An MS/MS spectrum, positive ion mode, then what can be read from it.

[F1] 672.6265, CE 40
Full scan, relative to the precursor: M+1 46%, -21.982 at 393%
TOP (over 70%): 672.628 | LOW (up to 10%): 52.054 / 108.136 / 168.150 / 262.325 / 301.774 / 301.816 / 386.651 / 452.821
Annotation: Ion formula C42H83NNaO3+; adduct and structure open. This ion alone may not settle the call. RT 8.5 min.

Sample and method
Source: Homo sapiens; Rickettsia parkeri
Acquired on: Thermo Q Exactive HF hybrid Orbitrap
Strain: A549
Time: 4 days
Treatment: Rickettsia parkeri infection
Material: A549 cells
Project: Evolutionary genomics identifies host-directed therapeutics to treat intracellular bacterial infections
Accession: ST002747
